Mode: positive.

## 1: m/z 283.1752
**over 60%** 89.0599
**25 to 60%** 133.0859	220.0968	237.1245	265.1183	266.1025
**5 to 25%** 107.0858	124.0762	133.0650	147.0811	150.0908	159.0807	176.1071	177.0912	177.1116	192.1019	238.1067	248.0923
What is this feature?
Small ions: 133.0859 C6H13O3+, 124.0762 C7H10NO+, 89.0599 C4H9O2+. Possible markers: 133.0859 (polyethylene glycol unit), 89.0599 (polyethylene glycol unit). Formula: undetermined. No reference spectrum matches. Retention 2.7 min.

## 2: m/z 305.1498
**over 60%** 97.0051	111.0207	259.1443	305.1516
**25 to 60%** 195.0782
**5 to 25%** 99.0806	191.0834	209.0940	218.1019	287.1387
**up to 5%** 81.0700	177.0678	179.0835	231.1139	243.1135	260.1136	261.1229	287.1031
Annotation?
Ion formula probably C16H21N2O4+. This scan alone may not settle the call. Retention 2.7 min.

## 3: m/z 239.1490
**over 60%** 89.0599 [C4H9O2+]
**25 to 60%** 133.0861 [C6H13O3+]
**5 to 25%** 105.0338 [C7H5O+]	163.0754	177.1125 [C8H17O4+]	221.0956	221.1298
**up to 5%** 93.0698	105.0700	122.0966	136.0757	147.0805	151.0964	178.0863	179.0820	193.0986	194.0816	204.0954
Which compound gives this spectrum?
[M+H]+ of C10H22O6; best candidate, uncertain: pentaethylene glycol, OCCOCCOCCOCCOCCO. Likely class: Organooxygen compounds. Retention 2.6 min.
Chance of each structure for C10H22O6 [M+H]+: pentaethylene glycol, OCCOCCOCCOCCOCCO (0.66); other (0.34)

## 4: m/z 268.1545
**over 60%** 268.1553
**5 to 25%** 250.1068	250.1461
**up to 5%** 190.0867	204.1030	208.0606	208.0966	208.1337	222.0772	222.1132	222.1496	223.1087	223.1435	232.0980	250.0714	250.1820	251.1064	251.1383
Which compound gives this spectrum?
The ion is C14H22NO4+. Retention 2.6 min.

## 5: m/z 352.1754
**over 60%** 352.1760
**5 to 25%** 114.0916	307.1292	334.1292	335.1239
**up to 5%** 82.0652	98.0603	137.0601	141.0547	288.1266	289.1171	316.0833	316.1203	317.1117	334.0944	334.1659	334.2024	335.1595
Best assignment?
Precursor loses H2O to 334.1659. Small ions: 141.0547 C7H9O3+, 137.0601 C8H9O2+, 114.0916 C6H12NO+, 98.0603 C5H8NO+, 82.0652 C5H8N+. Formula: undetermined. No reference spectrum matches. Retention 2.7 min.

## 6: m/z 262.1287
**over 60%** 126.0552 [C6H8NO2+]	220.1183 [C9H18NO5+]
**25 to 60%** 168.0656 [C8H10NO3+]	227.0916 [C11H15O5+]	244.1131
**5 to 25%** 82.0655 [C5H8N+]	86.0964 [C5H12N+]	107.0492 [C7H7O+]	130.0863 [C6H12NO2+]	144.0658 [C6H10NO3+]	153.0550 [C8H9O3+]	157.0861 [C8H13O3+]	181.0864 [C10H13O3+]	199.0965 [C10H15O4+]	209.0808 [C11H13O4+]	209.1167	244.0953 [C11H16O6+•]	244.1350
Best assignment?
Likely formula C11H19NO6 ([M+H]+, ion C11H20NO6+). Retention 2.7 min.

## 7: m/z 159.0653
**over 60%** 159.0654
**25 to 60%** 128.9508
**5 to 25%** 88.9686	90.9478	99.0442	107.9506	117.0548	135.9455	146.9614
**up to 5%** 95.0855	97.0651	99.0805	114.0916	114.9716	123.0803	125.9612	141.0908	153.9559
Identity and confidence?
Reads as inorganic or metal-containing ion. Retention 2.6 min.

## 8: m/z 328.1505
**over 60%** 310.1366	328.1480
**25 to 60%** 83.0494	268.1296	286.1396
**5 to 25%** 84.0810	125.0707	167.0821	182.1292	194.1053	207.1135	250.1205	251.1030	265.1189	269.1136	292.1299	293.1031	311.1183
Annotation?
Precursor loses 2 H2O to 292.1299, C2H2O to 286.1396, C2H4O2 to 268.1296, C8H13NO5 to 125.0707. Small ions: 167.0821 C8H11N2O2+, 125.0707 C6H9N2O+, 84.0810 C5H10N+, 83.0494 C5H7O+. Possible markers: 84.0810 (lysine or pipecolate immonium). Formula: undetermined. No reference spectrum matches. Retention 2.7 min.

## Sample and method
Source given for the study: environmental samples
Mass spectrometer: Q Exactive
Material: reef water dissolved organic matter
Setting: coral reef
Title: Moorea2021 Diel PearlJam Recharge
Tags: Coral reefs, DOM
